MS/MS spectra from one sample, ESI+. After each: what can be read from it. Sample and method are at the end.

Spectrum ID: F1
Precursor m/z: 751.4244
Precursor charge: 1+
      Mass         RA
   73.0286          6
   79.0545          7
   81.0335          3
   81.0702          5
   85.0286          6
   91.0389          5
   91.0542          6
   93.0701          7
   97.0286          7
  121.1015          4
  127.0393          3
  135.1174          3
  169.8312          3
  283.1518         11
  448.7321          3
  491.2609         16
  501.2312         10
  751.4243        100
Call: Candidate ion formulas, none certain: C38H64NaO13+ (88% of fragment height). Top candidate: [M+Na]+ of C38H64O13. Under C38H64NaO13+: fragment formulas: 491.2609 C25H40NaO8+, 283.1518 C13H24NaO5+. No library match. tR 7.3 min.

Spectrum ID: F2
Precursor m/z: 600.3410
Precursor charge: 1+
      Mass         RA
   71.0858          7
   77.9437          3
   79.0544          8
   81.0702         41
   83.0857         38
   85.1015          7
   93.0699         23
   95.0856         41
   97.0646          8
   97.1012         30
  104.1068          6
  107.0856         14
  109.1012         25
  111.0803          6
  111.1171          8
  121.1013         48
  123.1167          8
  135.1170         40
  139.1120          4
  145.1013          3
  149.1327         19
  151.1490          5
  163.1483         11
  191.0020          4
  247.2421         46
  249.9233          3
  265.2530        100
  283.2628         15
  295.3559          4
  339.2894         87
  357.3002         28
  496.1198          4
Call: Fragment formulas: 339.2894 C21H39O3+, 265.2530 C18H33O+, 247.2421 C18H31+. Tentatively the lipid SQMG 18:1 (C27H50O11S, [M+NH4]+). Confidence 0.57. tR 7.3 min.

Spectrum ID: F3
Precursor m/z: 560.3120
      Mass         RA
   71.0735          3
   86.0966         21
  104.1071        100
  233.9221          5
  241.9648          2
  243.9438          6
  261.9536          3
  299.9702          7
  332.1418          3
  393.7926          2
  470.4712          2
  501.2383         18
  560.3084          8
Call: Losses from the precursor: C3H9N to 501.2383. Fragment formulas: 104.1071 C5H14NO+, 86.0966 C5H12N+. Likely the lipid LPC 18:1 (C26H52NO7P, [M+K]+). Confidence 0.88. tR 7.3 min.

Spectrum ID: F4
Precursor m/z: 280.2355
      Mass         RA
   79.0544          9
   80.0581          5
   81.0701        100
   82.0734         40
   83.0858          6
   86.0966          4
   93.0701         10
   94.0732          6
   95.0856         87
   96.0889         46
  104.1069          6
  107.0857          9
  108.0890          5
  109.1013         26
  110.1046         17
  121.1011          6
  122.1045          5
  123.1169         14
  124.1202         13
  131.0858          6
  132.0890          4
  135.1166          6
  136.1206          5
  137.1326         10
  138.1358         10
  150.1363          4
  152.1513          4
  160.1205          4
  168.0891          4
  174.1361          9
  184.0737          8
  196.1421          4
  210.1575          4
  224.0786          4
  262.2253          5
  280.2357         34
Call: Likely the lipid FA 18:3 (C18H30O2, [M+H]+). The selected precursor is its M+1 isotope peak. Confidence 0.73. tR 7.4 min.

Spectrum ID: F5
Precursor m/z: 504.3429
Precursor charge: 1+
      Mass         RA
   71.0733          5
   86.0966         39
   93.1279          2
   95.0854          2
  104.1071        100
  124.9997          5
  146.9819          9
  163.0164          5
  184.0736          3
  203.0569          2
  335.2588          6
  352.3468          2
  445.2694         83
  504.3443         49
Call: Losses from the precursor: C3H9N to 445.2694. Peaks explained: 445.2694 C21H43NaO6P+, 104.1071 C5H14NO+. Likely the lipid LPC O-16:0 (C24H52NO6P, [M+Na]+). Confidence 0.82. tR 7.4 min.

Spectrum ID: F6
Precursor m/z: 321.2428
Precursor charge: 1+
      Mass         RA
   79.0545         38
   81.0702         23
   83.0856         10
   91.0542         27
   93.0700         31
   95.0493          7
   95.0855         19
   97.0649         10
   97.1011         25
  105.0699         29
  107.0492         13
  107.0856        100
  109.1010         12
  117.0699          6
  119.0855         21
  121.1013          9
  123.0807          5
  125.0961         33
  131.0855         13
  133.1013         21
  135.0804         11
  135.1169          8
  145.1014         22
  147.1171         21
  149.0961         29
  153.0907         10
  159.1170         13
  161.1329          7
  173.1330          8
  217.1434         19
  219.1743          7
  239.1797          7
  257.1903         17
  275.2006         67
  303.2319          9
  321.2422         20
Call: Losses from the precursor: C2H6O to 275.2006. Assigned ions: 275.2006 C18H27O2+, 107.0856 C8H11+, 79.0545 C6H7+. Tentatively the lipid FA 18:4;O ethyl ester (C20H32O3, [M+H]+). Confidence 0.61. tR 7.4 min.

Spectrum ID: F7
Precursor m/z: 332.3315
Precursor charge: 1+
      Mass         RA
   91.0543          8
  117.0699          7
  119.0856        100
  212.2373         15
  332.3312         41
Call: Main product ions: 212.2373 C14H30N+, 119.0856 C9H11+. [M]+ of C23H42N; a weak lead is dodecyl-[(4-ethylphenyl)methyl]-dimethylazanium, CCCCCCCCCCCC[N+](C)(C)Cc1ccc(CC)cc1 or something close to it. Confidence 0.52. tR 7.4 min.
Ranked candidates for C23H42N [M]+: dodecyl-[(4-ethylphenyl)methyl]-dimethylazanium, CCCCCCCCCCCC[N+](C)(C)Cc1ccc(CC)cc1, p=0.48; other, p=0.52

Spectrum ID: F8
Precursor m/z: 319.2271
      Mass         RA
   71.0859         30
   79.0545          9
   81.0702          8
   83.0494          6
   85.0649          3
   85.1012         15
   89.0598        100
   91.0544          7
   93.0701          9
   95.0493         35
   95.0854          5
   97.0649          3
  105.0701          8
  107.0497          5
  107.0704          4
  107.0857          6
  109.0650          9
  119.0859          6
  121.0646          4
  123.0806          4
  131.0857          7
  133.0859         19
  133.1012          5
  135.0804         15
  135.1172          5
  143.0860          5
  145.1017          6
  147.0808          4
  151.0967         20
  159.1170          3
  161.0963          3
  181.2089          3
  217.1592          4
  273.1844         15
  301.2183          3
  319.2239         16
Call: Losses from the precursor: C2H6O to 273.1844. Fragment formulas: 135.0804 C9H11O+, 95.0493 C6H7O+, 71.0859 C5H11+. Ion C20H31O3+, likely [M+H]+ of C20H30O3; structure open. Confidence 0.82. tR 7.4 min.

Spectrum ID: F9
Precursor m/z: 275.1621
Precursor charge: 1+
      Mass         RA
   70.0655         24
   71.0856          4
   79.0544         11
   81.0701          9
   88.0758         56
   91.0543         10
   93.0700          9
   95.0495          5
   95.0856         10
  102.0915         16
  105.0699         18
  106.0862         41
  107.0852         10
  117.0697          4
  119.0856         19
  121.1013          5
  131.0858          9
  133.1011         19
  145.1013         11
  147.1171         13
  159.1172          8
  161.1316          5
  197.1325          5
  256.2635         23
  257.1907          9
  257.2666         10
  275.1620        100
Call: By mass alone: 133.1011 C10H13+, 119.0856 C9H11+, 106.0862 C4H12NO2+, 88.0758 C4H10NO+, 70.0655 C4H8N+. Formula: undetermined. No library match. tR 7.4 min.

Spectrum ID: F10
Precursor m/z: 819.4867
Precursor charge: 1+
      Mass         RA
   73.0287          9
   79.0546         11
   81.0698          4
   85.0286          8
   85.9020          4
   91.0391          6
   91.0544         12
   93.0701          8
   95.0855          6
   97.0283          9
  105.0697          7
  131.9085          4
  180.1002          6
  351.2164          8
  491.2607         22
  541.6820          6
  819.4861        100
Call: By mass alone: 97.0283 C5H5O2+, 91.0544 C7H7+, 85.0286 C4H5O2+, 79.0546 C6H7+, 73.0287 C3H5O2+. Formula: undetermined. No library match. tR 7.5 min.

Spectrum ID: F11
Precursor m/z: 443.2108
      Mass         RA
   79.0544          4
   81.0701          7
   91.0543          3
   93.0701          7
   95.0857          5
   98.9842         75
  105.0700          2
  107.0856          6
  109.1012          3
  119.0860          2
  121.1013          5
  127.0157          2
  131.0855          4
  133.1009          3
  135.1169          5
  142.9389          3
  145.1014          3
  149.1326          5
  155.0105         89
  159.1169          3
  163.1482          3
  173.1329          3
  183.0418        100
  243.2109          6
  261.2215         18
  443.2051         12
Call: By mass alone: 107.0856 C8H11+, 95.0857 C7H11+, 93.0701 C7H9+, 81.0701 C6H9+. Formula: undetermined. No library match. tR 7.5 min.

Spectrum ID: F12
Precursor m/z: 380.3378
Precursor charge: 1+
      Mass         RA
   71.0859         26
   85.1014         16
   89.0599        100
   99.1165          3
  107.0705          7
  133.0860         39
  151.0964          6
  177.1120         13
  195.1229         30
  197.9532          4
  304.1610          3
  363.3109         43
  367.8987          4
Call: Losses from the precursor: NH3 to 363.3109. Main product ions: 363.3109 C20H43O5+, 195.1229 C8H19O5+. Likely 3,6,9,12-Tetraoxatetracosan-1-ol, CCCCCCCCCCCCOCCOCCOCCOCCO or a close isomer (C20H42O5, [M+NH4]+). Confidence 0.89. tR 7.6 min.
Ranked candidates for C20H42O5 [M+NH4]+: 3,6,9,12-Tetraoxatetracosan-1-ol, CCCCCCCCCCCCOCCOCCOCCOCCO, p=0.41; 2-[2-[2-[2-(3-methylundecoxy)ethoxy]ethoxy]ethoxy]ethanol, CCCCCCCCC(C)CCOCCOCCOCCOCCO, p=0.06; other, p=0.53

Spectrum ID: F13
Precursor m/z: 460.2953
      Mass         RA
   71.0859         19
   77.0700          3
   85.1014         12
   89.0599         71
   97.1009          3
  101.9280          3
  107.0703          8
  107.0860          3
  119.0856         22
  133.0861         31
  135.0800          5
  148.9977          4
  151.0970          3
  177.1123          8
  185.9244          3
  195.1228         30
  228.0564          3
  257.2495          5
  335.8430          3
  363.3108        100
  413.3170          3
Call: Likely CCCCCCCCCCCCOCCOCCOCCOCCOS(=O)(=O)O or a close isomer (C20H42O8S, [M+NH4]+). Likely class: Organic sulfuric acids and derivatives. Confidence 0.74. tR 7.6 min.
Ranked candidates for C20H42O8S [M+NH4]+: CCCCCCCCCCCCOCCOCCOCCOCCOS(=O)(=O)O, p=0.74; other, p=0.26

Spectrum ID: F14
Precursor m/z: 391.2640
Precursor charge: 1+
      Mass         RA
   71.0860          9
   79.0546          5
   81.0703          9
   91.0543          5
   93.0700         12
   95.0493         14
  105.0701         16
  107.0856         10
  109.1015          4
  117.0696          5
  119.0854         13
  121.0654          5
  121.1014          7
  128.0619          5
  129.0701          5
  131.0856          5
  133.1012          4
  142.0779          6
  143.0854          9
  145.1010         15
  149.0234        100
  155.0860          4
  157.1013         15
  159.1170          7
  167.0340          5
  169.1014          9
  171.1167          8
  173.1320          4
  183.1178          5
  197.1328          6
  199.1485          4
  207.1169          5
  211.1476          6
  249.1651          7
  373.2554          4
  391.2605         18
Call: By mass alone: 157.1013 C12H13+, 145.1010 C11H13+, 119.0854 C9H11+, 105.0701 C8H9+, 95.0493 C6H7O+. Formula: undetermined. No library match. tR 7.6 min.

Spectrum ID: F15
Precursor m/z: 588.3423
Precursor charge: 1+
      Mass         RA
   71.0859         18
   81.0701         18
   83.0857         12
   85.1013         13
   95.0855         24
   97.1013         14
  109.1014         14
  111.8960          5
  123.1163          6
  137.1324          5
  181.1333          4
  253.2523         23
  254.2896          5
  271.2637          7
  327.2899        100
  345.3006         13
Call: Assigned ions: 327.2899 C20H39O3+, 95.0855 C7H11+. Tentatively the lipid SQMG 17:0 (C26H50O11S, [M+NH4]+). Confidence 0.82. tR 7.7 min.

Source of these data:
Listed for the study as a whole: Homo sapiens, Solanum lycopersicum
Mass spectrometer: Q Exactive
Preparation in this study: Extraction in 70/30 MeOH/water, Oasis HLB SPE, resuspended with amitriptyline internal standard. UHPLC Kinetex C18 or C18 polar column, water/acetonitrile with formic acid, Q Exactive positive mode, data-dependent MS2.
Group: mixture percent fecal 1_fecal 2_tomato_serum: 0_0_75_25
Extract: 70/30 methanol/water, SPE
Material: mixture of extracts
Method: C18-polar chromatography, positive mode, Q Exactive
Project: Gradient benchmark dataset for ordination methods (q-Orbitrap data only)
